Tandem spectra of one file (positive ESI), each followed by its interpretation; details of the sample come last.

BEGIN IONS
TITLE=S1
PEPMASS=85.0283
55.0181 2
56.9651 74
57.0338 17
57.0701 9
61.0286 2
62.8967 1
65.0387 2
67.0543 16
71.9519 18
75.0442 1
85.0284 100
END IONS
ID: C4H5O2+; most likely C4H4O2 as [M+H]+. No structure assigned. Observed at 320 s.

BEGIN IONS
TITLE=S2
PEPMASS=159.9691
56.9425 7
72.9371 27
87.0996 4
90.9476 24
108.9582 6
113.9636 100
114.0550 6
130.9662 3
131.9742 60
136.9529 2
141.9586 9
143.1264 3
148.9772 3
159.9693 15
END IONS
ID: Reads as inorganic or metal-containing ion. (p = 0.80). Observed at 322 s.

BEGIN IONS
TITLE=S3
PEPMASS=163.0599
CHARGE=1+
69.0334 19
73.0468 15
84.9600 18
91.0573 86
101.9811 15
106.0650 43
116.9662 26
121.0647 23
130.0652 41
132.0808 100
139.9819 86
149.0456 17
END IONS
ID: Tentative composition C6H11O5+. A better scan would help confirm this. Much of the strong signal is not assigned to this ion. Observed at 320 s.

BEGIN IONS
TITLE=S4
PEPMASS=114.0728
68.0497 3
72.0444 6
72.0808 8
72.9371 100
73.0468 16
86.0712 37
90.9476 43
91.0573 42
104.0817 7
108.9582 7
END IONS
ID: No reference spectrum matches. No confident formula. Observed at 313 s.

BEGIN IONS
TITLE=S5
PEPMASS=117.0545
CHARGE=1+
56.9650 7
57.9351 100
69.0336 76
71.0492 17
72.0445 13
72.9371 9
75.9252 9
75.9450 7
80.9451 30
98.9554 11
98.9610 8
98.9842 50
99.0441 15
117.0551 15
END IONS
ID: C5H9O3+; most likely C5H8O3 as [M+H]+. No structure assigned. Observed at 309 s.

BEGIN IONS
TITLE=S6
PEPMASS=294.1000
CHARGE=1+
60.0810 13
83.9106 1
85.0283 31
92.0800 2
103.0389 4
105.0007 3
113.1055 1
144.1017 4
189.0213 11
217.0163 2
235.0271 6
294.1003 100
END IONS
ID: C11H20NO6S+; most likely C11H19NO6S as [M+H]+. No structure assigned. (p = 0.88). Observed at 319 s.
Possible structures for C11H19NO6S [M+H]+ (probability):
C[N+](C)(C)CC(CC(=O)[O-])OC(=O)CSCC(=O)O (in silico) 20%
other 80%
Assigned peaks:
m/z 60.0810 C3H10N+
m/z 85.0283 C4H5O2+
m/z 103.0389 C4H7O3+
m/z 105.0007 C3H5O2S+
m/z 144.1017 C7H14NO2+
m/z 189.0213 C7H9O4S+
m/z 217.0163 C8H9O5S+
m/z 235.0271 C8H11O6S+
m/z 294.1003 C11H20NO6S+ precursor

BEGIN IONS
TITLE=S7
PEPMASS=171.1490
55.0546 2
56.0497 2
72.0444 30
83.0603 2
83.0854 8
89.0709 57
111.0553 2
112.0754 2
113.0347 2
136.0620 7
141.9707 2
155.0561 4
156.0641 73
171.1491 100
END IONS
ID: C9H19N2O+; most likely C9H18N2O as [M+H]+. No structure assigned. (p = 0.86). Observed at 321 s.
Possible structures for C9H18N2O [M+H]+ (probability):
3-Cyclohexyl-1,1-dimethylurea, CN(C)C(=O)NC1CCCCC1 25%
other 75%
Assigned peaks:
m/z 72.0444 C3H6NO+
m/z 83.0854 C6H11+
m/z 89.0709 C3H9N2O+
m/z 171.1491 C9H19N2O+ precursor

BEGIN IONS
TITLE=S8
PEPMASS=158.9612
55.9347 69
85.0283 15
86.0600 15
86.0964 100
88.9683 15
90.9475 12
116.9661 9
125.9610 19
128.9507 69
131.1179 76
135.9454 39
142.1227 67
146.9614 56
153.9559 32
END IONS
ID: Reads as inorganic or metal-containing ion. (p = 0.80). Observed at 322 s.

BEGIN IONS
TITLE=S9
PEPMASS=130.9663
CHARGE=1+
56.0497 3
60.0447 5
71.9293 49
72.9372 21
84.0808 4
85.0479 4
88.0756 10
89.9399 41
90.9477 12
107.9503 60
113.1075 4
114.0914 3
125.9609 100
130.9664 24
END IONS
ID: Reads as inorganic or metal-containing ion. (p = 0.80). Observed at 315 s.

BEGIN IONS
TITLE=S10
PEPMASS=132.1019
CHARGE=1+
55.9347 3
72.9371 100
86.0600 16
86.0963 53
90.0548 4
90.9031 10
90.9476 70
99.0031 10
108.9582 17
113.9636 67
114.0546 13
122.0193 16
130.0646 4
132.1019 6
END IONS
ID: Composition C6H14NO2+; not identified further. Much of the strong signal is not assigned to this ion. Observed at 313 s.

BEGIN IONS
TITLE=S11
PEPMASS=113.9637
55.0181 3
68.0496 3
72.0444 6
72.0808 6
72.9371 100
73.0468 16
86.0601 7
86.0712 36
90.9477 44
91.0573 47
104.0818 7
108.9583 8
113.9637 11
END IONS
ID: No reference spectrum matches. No confident formula. Observed at 322 s.

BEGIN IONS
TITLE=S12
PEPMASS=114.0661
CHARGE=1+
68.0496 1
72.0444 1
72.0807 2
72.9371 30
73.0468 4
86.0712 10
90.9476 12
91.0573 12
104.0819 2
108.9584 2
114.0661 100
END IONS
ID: Composition C4H8N3O+; not identified further. Possibly formed in the source. Observed at 310 s.

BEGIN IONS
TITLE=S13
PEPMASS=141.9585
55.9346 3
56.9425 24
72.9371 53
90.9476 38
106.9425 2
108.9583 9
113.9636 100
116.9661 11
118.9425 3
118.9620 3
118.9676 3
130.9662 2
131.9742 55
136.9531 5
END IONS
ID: Reads as inorganic or metal-containing ion. (p = 0.80). Observed at 316 s.

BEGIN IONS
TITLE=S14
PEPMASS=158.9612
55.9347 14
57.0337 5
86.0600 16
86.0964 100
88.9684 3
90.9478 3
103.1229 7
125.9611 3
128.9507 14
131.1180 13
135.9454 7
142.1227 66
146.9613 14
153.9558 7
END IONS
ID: Reads as inorganic or metal-containing ion. A better scan would help confirm this. (p = 0.77). Observed at 308 s.

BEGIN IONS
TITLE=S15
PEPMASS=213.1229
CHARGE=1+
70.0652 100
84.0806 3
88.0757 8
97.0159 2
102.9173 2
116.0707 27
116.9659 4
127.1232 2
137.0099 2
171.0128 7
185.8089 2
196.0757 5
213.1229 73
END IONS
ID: Tentatively Pro-Pro, O=C(O)C1CCCN1C(=O)C1CCCN1 or a related isomer (C10H16N2O3, [M+H]+). Likely class: Carboxylic acids and derivatives. (p = 0.60). Observed at 315 s.
Possible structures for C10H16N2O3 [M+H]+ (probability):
Pro-Pro, O=C(O)C1CCCN1C(=O)C1CCCN1 60%
other 40%
Assigned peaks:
m/z 70.0652 C4H8N+
m/z 88.0757 C4H10NO+
m/z 116.0707 C5H10NO2+
m/z 213.1229 C10H17N2O3+ precursor

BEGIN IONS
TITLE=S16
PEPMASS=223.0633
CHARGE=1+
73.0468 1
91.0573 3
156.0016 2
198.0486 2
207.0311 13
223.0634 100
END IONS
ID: Reads as siloxane background ion. A better scan would help confirm this. (p = 0.93). Observed at 315 s.

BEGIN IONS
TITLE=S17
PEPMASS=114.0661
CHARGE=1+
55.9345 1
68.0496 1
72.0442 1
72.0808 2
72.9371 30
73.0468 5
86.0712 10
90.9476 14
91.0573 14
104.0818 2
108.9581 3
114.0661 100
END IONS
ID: Composition C4H8N3O+; not identified further. Possibly formed in the source. Observed at 317 s.

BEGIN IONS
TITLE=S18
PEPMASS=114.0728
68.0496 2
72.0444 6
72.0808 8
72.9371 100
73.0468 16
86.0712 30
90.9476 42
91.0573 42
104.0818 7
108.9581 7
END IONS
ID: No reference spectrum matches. No confident formula. Observed at 320 s.

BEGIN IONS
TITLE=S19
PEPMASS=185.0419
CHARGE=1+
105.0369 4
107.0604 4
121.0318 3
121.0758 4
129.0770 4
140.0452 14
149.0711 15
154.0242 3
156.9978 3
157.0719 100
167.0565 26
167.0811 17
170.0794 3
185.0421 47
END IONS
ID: Composition C6H10NaO5+; not identified further. This ion alone may not settle the call. Much of the strong signal is not assigned to this ion. Observed at 308 s.

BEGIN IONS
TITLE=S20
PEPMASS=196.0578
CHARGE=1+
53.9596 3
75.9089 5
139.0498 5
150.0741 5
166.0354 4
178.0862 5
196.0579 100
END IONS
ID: Composition C7H11NNaO4+; not identified further. This ion alone may not settle the call. Observed at 311 s.

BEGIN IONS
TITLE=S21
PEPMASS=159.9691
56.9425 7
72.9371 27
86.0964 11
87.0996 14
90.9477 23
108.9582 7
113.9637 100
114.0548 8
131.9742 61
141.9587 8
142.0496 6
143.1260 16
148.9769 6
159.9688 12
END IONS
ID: Reads as inorganic or metal-containing ion. (p = 0.80). Observed at 308 s.

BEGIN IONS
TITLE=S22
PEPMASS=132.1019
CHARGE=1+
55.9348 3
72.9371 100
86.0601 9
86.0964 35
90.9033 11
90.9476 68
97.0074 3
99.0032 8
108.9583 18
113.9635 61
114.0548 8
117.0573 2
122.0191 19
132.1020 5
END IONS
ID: Composition C6H14NO2+; not identified further. Much of the strong signal is not assigned to this ion. Observed at 319 s.

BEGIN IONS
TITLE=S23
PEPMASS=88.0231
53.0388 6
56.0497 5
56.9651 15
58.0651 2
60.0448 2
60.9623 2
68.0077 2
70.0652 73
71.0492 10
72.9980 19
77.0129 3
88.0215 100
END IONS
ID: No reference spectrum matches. No confident formula. Low-mass fragments fit 56.0497 C3H6N+. Observed at 311 s.

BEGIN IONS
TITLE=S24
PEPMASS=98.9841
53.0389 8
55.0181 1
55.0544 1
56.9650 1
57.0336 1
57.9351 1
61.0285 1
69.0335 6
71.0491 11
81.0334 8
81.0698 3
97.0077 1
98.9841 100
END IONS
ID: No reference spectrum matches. No confident formula. Observed at 313 s.

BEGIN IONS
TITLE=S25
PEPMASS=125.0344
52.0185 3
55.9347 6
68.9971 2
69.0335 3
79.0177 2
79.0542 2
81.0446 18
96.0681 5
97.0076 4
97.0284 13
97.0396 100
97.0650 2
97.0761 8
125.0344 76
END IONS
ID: Tentatively Pyrazinoic acid, O=C(O)c1cnccn1 (C5H4N2O2, [M+H]+). (p = 0.70). Observed at 314 s.
Possible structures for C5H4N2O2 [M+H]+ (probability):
Pyrazinoic acid, O=C(O)c1cnccn1 70%
7-hydroxy-1,4-diazepin-5-one, O=c1cc(O)nccn1 7%
1,6-dihydrofuro[3,4-d]imidazol-4-one, O=C1OCc2[nH]cnc21 4%
other 19%
Assigned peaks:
m/z 81.0446 C4H5N2+
m/z 97.0396 C4H5N2O+
m/z 125.0344 C5H5N2O2+ precursor

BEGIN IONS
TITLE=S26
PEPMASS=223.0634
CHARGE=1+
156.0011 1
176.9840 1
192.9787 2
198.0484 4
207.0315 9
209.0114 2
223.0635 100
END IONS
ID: Reads as siloxane background ion. A better scan would help confirm this. (p = 0.93). Observed at 308 s.

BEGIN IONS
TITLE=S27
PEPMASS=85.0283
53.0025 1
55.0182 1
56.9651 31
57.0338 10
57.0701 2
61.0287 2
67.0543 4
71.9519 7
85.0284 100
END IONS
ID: Composition C4H5O2+; not identified further. Possibly formed in the source. Observed at 312 s.

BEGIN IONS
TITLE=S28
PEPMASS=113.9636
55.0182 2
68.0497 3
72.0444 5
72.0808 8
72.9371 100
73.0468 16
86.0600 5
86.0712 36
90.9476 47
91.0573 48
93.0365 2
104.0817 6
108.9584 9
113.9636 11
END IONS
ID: Reads as iron adduct ion (FeC2H4NO+). A better scan would help confirm this. (p = 0.95). Observed at 315 s.

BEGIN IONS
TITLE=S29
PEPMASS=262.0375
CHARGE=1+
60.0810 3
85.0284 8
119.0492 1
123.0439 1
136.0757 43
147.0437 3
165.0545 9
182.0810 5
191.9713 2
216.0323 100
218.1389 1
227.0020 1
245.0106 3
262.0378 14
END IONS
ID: Likely tyrosine O-sulfate, NC(Cc1ccc(OS(=O)(=O)O)cc1)C(=O)O (C9H11NO6S, [M+H]+). (p = 0.76). Observed at 313 s.
Possible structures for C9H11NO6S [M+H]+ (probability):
tyrosine O-sulfate, NC(Cc1ccc(OS(=O)(=O)O)cc1)C(=O)O 76%
other 24%
Assigned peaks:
m/z 85.0284 C4H5O2+
m/z 136.0757 C8H10NO+ tyrosine immonium
m/z 165.0545 C9H9O3+
m/z 182.0810 C9H12NO3+ from *Oc1ccc(CC(N)C(=O)O)cc1
m/z 216.0323 C8H10NO4S+
m/z 262.0378 C9H12NO6S+ precursor

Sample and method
Sample origin: Homo sapiens
Run details: method: LC-MS/MS positive, data-dependent MS2 setting IE0; material: urine; treatment: smokers
Study: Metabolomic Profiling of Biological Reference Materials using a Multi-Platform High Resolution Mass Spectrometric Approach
Keywords: Metabolomics, Biofluid
